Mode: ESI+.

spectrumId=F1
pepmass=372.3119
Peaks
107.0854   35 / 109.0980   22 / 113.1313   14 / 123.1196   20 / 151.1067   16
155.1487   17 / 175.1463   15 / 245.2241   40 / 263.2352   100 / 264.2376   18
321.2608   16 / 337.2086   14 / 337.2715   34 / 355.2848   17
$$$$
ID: Tentative composition C21H42NO4+. This ion alone may not settle the call. Retention time: 7.2 min.

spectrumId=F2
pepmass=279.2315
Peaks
81.0688   12 (C6H9+) / 95.0854   26 (C7H11+) / 109.1008   36 (C8H13+) / 123.1162   20 (C9H15+) / 137.1315   17 (C10H17+)
149.0228   50 / 151.1480   6 (C11H19+) / 163.1162   6 / 195.1345   6 / 205.0854   12
209.1530   9 (C13H21O2+) / 223.1705   9 (C14H23O2+) / 261.2197   9 (C18H29O+) / 279.2323   100 (C18H31O2+ (precursor))
$$$$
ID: Ion formula C18H31O2+; adduct and structure open. Class: Fatty Acyls. Retention time: 7.2 min.

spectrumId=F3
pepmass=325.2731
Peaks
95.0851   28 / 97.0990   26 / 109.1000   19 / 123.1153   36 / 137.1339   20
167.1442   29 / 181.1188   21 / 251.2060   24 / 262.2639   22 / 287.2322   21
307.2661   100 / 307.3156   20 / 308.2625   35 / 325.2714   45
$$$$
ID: Ion formula C20H37O3+; adduct and structure open. A better scan would help confirm this. Much of the strong signal is not assigned to this ion. Retention time: 7.2 min.

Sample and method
Listed for the study as a whole: Homo sapiens, environmental samples
Acquired on: maXis
Preparation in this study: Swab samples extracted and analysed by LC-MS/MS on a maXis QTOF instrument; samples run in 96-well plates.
Material: house wall surface
Study: Amazon skin and environmental samples
Keywords: Amazon, skin, environment
